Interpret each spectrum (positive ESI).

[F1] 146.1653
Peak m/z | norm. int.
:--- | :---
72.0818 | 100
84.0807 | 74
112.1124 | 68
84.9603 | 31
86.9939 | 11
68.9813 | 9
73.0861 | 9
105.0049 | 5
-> Composition C7H20N3+; not identified further. A better scan would help confirm this. Some main peaks are unassigned, so the spectrum may be mixed. tR 0.2 min.

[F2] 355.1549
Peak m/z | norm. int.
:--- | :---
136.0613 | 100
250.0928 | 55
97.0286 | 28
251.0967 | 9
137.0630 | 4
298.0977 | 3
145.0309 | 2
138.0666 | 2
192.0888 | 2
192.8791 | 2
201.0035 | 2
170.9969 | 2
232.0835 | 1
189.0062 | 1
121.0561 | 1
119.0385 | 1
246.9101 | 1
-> Likely S-Adenosylmethioninamine, C[S+](CCCN)CC1OC(n2cnc3c(N)ncnc32)C(O)C1O (C14H23N6O3S, [M]+). Class: 5'-deoxyribonucleosides. tR 0.3 min.
Fragment ions: 97.0286 = C5H5O2+ | 136.0613 = C5H6N5+ protonated adenine | 250.0928 = C10H12N5O3+ from *CC1OC(n2cnc3c(N)ncnc32)C(O)C1O
Chance of each structure for C14H23N6O3S [M]+: S-Adenosylmethioninamine, C[S+](CCCN)CC1OC(n2cnc3c(N)ncnc32)C(O)C1O, p=80% | other, p=20%

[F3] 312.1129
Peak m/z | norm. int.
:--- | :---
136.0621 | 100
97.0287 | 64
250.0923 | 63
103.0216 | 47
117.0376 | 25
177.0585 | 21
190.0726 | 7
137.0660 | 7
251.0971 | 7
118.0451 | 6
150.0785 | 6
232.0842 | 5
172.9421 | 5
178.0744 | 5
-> Likely 5'-(dimethylsulfonio)-5'-deoxyadenosine, C[S+](C)CC1OC(n2cnc3c(N)ncnc32)C(O)C1O (C12H18N5O3S, [M]+). Class: 5'-deoxyribonucleosides. tR 0.4 min.
Fragment ions: 97.0287 = C5H5O2+ | 103.0216 = C4H7OS+ | 117.0376 = C5H9OS+ | 136.0621 = C5H6N5+ protonated adenine | 177.0585 = C7H13O3S+ | 190.0726 = C8H8N5O+
Chance of each structure for C12H18N5O3S [M]+: 5'-(dimethylsulfonio)-5'-deoxyadenosine, C[S+](C)CC1OC(n2cnc3c(N)ncnc32)C(O)C1O, p=73% | other, p=27%

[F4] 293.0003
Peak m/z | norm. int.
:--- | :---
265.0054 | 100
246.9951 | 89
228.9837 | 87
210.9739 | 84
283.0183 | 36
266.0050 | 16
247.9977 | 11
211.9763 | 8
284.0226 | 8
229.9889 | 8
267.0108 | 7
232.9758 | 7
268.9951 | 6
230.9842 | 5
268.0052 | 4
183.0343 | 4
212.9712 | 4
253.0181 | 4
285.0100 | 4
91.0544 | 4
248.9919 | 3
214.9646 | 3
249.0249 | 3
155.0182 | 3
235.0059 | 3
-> Neutral losses: CO to 265.0054, CH2O2 to 246.9951, CH2O2 + H2O to 228.9837. tR 2.2 min.

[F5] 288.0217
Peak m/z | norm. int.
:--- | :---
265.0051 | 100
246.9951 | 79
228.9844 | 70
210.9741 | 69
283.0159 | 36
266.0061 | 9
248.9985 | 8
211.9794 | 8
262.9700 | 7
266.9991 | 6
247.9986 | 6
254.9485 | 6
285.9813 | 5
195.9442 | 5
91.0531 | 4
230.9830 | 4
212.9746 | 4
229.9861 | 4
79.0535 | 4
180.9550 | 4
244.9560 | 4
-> Reads as metal adduct ion. tR 2.2 min.

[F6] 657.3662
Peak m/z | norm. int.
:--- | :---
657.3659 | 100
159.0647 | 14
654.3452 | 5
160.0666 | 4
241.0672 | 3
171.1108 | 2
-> [M+Na]+ of C28H58O15; best candidate, uncertain: HO-PEG14-OH, OCCOCCOCCOCCOCCOCCOCCOCCOCCOCCOCCOCCOCCOCCO. Another ion of the same compound would help confirm this. tR 4.1 min.
Fragment ions: 159.0647 = C7H11O4+ | 657.3659 = precursor

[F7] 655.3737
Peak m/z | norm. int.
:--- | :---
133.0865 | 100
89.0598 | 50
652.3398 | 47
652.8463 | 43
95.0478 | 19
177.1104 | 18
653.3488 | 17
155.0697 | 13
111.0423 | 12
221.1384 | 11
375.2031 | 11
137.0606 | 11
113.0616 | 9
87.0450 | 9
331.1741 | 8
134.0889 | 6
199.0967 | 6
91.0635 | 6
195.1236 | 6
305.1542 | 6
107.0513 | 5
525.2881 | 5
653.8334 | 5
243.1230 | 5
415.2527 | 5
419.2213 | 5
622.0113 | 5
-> Low-mass fragments fit 133.0865 C6H13O3+, 89.0598 C4H9O2+. tR 4.5 min.

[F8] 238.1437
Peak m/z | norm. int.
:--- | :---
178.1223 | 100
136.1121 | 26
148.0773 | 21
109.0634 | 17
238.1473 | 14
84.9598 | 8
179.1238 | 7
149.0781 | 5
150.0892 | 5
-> Ion C13H20NO3+, likely [M+H]+ of C13H19NO3; structure open. A better scan would help confirm this. tR 5.4 min.
Fragment ions: 136.1121 = C9H14N+ | 178.1223 = C11H16NO+ loss of C2H4O2

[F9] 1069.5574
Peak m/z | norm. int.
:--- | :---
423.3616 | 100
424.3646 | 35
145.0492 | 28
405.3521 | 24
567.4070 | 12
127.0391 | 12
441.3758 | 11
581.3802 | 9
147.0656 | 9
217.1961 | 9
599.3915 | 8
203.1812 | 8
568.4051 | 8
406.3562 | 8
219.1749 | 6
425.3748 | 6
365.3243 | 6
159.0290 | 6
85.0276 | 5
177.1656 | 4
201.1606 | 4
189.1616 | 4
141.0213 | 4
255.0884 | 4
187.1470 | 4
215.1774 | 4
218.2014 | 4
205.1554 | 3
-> Likely Soyasaponin bg, CC1=C(O)C(=O)CC(OC2CC(C)(C)CC3C4=CCC5C6(C)CCC(OC7OC(C(=O)O)C(O)C(O)C7OC7OC(CO)C(O)C(O)C7OC7OC(C)C(O)C(O)C7O)C(C)(CO)C6CCC5(C)C4(C)CCC23C)O1 or a close isomer (C54H84O21, [M+H]+). tR 6.0 min.
Fragment ions: 85.0276 = C4H5O2+ | 127.0391 = C6H7O3+ | 145.0492 = C6H9O4+ | 147.0656 = C6H11O4+ | 159.0290 = C6H7O5+ | 217.1961 = C16H25+ | 219.1749 = C15H23O+ | 405.3521 = C30H45+ | 423.3616 = C30H47O+
Chance of each structure for C54H84O21 [M+H]+: Soyasaponin bg, CC1=C(O)C(=O)CC(OC2CC(C)(C)CC3C4=CCC5C6(C)CCC(OC7OC(C(=O)O)C(O)C(O)C7OC7OC(CO)C(O)C(O)C7OC7OC(C)C(O)C(O)C7O)C(C)(CO)C6CCC5(C)C4(C)CCC23C)O1, p=70% | other, p=30%

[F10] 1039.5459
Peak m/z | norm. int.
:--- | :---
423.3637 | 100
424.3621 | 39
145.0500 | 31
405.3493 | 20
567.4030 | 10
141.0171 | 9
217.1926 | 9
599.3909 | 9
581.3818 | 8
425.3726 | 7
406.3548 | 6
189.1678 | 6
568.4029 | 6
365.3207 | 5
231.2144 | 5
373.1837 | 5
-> Best ion formula, uncertain: C53H83O20+. Another ion of the same compound would help confirm this. tR 6.1 min.
Fragment ions: 145.0500 = C6H9O4+ | 365.3207 = C27H41+ | 423.3637 = C30H47O+ | 581.3818 = C36H53O6+

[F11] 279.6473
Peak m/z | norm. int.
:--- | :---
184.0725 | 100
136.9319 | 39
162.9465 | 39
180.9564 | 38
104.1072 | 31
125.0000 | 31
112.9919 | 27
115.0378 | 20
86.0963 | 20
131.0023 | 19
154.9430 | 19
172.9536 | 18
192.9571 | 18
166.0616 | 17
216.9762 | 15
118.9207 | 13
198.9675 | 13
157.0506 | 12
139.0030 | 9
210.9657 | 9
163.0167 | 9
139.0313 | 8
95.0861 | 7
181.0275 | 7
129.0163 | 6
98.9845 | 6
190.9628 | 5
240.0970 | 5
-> Unknown. tR 6.7 min.

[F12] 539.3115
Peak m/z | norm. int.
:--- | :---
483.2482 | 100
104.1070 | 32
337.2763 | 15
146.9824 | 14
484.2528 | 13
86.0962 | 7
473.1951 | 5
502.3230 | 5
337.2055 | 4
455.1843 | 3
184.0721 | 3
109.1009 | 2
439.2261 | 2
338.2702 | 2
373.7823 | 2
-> Neutral losses: C4H8 to 483.2482. Low-mass fragments fit 104.1070 C5H14NO+, 86.0962 C5H12N+. tR 6.7 min.

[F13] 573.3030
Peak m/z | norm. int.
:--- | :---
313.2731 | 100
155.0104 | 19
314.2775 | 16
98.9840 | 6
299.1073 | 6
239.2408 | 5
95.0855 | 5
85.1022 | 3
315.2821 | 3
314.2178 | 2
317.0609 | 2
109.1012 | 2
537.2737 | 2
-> Likely the lipid LPI 16:0 (C25H49O12P, [M+H]+). tR 7.0 min.
Fragment ions: 95.0855 = C7H11+ | 98.9840 = H4O4P+ | 155.0104 = C3H8O5P+ | 313.2731 = C19H37O3+

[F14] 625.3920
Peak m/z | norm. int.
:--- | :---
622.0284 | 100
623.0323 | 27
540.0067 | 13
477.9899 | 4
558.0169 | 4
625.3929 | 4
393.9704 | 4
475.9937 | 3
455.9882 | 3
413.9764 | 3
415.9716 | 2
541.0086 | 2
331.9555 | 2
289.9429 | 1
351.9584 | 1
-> Best ion formula, uncertain: C34H57O10+. This spectrum alone may not be enough to confirm it. Some main peaks are unassigned, so the spectrum may be mixed. tR 7.1 min.

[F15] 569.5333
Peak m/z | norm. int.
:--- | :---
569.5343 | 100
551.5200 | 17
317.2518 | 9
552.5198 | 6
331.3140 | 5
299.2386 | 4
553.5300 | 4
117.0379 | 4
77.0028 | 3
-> Reads as inorganic or metal-containing ion. A better scan would help confirm this. tR 8.7 min.

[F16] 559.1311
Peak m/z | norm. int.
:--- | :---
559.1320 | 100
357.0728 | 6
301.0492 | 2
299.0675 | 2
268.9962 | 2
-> Reads as siloxane background ion. A better scan would help confirm this. tR 8.7 min.

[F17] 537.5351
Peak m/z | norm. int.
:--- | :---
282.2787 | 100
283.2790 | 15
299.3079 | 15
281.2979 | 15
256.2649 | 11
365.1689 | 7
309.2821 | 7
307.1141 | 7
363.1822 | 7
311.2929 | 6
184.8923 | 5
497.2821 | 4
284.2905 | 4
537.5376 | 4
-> Tentatively N-[2-(hexadecanoylamino)ethyl]hexadecanamide, CCCCCCCCCCCCCCCC(=O)NCCNC(=O)CCCCCCCCCCCCCCC or a related isomer (C34H68N2O2, [M+H]+). Class: Fatty Acyls. A better scan would help confirm this. tR 9.3 min.
Fragment ions: 282.2787 = C18H36NO+ | 537.5376 = precursor
Chance of each structure for C34H68N2O2 [M+H]+: N-[2-(hexadecanoylamino)ethyl]hexadecanamide, CCCCCCCCCCCCCCCC(=O)NCCNC(=O)CCCCCCCCCCCCCCC, p=67% | other, p=33%

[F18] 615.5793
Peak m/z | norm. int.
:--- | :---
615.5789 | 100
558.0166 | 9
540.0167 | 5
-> Composition C38H76N2NaO2+; not identified further. Another ion of the same compound would help confirm this. tR 9.7 min.

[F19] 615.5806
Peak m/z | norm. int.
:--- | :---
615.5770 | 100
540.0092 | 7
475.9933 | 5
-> Composition C38H76N2NaO2+; not identified further. Another ion of the same compound would help confirm this. tR 9.7 min.

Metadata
Study organism: Acinonyx jubatus
Acquired on: maXis
Sample metadata: method: C18 positive ESI maXis; material: denamarin
Project: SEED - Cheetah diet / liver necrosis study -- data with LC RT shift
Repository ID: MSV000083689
